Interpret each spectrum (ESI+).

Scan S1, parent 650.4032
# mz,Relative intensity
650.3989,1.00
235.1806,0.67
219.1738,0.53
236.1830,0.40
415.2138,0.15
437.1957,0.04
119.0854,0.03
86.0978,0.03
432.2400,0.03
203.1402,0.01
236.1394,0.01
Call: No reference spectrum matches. No confident formula. Eluted at 36 s.

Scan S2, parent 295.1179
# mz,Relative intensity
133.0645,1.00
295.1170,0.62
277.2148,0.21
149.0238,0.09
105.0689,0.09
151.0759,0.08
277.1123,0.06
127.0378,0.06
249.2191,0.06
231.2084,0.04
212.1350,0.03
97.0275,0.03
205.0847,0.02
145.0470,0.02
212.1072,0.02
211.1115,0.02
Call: Ion C15H19O6+, likely [M+H]+ of C15H18O6; structure open. A better scan would help confirm this. (p = 0.71). Eluted at 37 s.
Peak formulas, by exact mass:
  295.1170: C15H19O6+ (precursor)
  151.0759: C9H11O2+
  149.0238: C8H5O3+
  133.0645: C9H9O+

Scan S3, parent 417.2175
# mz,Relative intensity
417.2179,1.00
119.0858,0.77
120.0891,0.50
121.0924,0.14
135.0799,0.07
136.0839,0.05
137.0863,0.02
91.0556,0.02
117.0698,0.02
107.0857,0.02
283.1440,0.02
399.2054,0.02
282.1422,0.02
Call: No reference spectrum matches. Formula candidates: C26H29N2O3+, score 0.70; C23H30FN2O4+, score 0.08. The first would be C26H28N2O3 as [M+H]+. Under C26H29N2O3+: assigned ions: 135.0799 C9H11O+, 119.0858 C9H11+. Eluted at 38 s.

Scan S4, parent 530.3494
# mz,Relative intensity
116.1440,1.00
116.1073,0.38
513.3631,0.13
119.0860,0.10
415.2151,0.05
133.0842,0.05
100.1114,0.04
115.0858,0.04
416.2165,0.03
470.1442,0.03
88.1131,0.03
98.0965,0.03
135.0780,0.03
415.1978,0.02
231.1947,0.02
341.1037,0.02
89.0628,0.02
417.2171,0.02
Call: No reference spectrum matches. No confident formula. Low-mass fragments fit 119.0860 C9H11+, 116.1440 C7H18N+, 116.1073 C6H14NO+. Eluted at 39 s.

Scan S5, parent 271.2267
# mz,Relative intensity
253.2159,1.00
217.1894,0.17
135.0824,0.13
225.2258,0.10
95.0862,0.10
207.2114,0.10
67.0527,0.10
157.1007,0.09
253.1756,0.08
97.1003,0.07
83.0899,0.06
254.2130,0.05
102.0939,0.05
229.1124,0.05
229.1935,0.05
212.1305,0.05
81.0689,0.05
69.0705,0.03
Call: Ion C16H31O3+, likely [M+H]+ of C16H30O3; structure open. (p = 0.85). Eluted at 40 s.
Peak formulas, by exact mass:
  253.2159: C16H29O2+
  207.2114: C15H27+
  97.1003: C7H13+
  95.0862: C7H11+
  81.0689: C6H9+
Possible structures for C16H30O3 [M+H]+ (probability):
  5-Oxohexadecanoic acid, CCCCCCCCCCCC(=O)CCCC(=O)O: 0.08
  15-oxo-hexadecanoic acid, CC(=O)CCCCCCCCCCCCCC(=O)O: 0.04
  none of these: 0.88

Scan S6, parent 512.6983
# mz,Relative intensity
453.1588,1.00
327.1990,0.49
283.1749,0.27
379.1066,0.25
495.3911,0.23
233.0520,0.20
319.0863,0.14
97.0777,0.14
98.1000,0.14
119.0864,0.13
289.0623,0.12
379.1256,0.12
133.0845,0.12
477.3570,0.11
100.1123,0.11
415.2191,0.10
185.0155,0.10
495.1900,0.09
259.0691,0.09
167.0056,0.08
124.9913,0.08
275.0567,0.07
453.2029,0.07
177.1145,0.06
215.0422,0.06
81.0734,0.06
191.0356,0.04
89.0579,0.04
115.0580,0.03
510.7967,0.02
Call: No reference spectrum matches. No confident formula. Low-mass fragments fit 119.0864 C9H11+, 100.1123 C6H14N+. Eluted at 40 s.

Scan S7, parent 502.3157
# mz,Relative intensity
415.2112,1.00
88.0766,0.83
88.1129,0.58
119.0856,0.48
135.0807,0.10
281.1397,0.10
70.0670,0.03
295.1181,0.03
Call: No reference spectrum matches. Formula candidates: C29H44NO6+, score 0.65. Under C29H44NO6+: main product ions: 415.2112 C24H31O6+, 281.1397 C15H21O5+, 135.0807 C9H11O+, 119.0856 C9H11+. Eluted at 43 s.

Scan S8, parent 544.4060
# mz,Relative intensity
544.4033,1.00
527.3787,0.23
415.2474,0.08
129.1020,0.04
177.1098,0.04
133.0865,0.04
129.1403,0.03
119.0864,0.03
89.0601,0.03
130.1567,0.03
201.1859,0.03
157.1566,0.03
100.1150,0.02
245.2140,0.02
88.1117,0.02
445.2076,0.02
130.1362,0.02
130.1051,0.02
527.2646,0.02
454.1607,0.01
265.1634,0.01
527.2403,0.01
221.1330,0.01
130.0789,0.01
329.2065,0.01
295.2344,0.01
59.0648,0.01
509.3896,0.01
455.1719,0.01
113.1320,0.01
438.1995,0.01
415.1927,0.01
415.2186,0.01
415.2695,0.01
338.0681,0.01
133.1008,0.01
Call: Tentatively CCCCCCCCOCCOCCOCCOCCOCCOCCOCCOCCOCCO (C26H54O10, [M+NH4]+). (p = 0.55). Eluted at 44 s.
Peak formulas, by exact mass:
  544.4033: C26H58NO10+ (precursor)
  527.3787: C26H55O10+
  265.1634: C12H25O6+
  245.2140: C17H27N+•
  221.1330: C17H17+
  201.1859: C12H25O2+
  133.0865: C6H13O3+
  119.0864: C9H11+
  89.0601: C4H9O2+
Possible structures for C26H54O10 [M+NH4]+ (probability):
  CCCCCCCCOCCOCCOCCOCCOCCOCCOCCOCCOCCO: 0.55
  none of these: 0.45

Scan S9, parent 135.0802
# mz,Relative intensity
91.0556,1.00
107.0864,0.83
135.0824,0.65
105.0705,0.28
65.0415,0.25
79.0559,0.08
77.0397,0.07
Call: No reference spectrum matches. No confident formula. Mass differences fit CO to 107.0864, CH2O to 105.0705. Low-mass fragments fit 107.0864 C8H11+, 105.0705 C8H9+. Eluted at 45 s.

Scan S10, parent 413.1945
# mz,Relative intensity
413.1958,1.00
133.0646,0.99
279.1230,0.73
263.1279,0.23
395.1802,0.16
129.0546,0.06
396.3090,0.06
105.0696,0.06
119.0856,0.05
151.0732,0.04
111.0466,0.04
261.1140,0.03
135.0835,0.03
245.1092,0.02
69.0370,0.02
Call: Ion C24H29O6+, likely [M+H]+ of C24H28O6; structure open. (p = 0.89). Eluted at 45 s.
Peak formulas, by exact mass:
  413.1958: C24H29O6+ (precursor)
  279.1230: C15H19O5+
  263.1279: C15H19O4+
  133.0646: C9H9O+
  129.0546: C6H9O3+
  119.0856: C9H11+
  105.0696: C8H9+

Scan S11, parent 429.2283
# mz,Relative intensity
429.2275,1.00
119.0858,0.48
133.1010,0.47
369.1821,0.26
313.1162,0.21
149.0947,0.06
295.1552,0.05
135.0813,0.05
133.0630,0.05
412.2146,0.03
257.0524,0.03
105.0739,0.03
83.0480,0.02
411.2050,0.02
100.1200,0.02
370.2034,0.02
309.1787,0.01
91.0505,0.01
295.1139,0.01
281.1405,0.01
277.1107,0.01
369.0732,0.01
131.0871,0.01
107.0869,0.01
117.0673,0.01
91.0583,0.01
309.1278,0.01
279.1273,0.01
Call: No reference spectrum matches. Formula candidates: C26H29N4O2+, score 0.25. Low-mass fragments fit 135.0813 C9H11O+, 133.1010 C10H13+, 119.0858 C9H11+. Eluted at 46 s.

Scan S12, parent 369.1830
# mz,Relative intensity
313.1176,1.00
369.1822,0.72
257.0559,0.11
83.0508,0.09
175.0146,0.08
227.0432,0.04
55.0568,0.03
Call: Best ion formula, uncertain: C21H25N2O4+. (p = 0.73). Eluted at 48 s.
Peak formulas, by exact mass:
  369.1822: C21H25N2O4+ (precursor)
  313.1176: C17H17N2O4+
  257.0559: C13H9N2O4+

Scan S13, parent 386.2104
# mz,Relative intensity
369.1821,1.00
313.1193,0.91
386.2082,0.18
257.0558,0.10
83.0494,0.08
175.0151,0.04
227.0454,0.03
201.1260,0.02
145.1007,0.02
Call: Best ion formula, uncertain: C19H33NO5P+. (p = 0.57). Eluted at 48 s.
Peak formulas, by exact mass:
  386.2082: C19H33NO5P+ (precursor)
  369.1821: C19H30O5P+
  313.1193: C15H22O5P+
  257.0558: C11H14O5P+
  175.0151: C6H8O4P+
  83.0494: C5H7O+

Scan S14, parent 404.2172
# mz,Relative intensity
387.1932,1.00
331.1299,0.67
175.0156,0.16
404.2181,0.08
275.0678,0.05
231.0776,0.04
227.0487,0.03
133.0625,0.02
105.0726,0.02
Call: Likely metal adduct ion. (p = 0.57). Eluted at 48 s.

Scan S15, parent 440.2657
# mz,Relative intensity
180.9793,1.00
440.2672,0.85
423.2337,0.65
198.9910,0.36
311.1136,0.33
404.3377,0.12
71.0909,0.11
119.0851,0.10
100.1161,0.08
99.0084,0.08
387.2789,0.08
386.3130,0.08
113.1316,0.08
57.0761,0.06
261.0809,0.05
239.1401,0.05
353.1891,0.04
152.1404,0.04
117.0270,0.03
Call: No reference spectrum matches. No confident formula. Low-mass fragments fit 119.0851 C9H11+, 113.1316 C8H17+, 99.0084 C4H3O3+. Eluted at 48 s.

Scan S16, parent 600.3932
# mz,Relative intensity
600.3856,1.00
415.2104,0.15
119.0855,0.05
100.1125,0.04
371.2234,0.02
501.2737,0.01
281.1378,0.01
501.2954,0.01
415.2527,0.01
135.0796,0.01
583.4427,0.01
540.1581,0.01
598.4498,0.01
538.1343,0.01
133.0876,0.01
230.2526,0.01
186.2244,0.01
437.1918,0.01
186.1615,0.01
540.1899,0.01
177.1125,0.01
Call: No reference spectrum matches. No confident formula. Low-mass fragments fit 119.0855 C9H11+, 100.1125 C6H14N+. Eluted at 49 s.

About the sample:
Sample origin: Homo sapiens
Run details: method: reversed-phase LC-MS, positive mode, QTOF; material: plasma; treatment: rest; clinical group: scleroderma, high risk, borderline pulmonary pressures
Dataset: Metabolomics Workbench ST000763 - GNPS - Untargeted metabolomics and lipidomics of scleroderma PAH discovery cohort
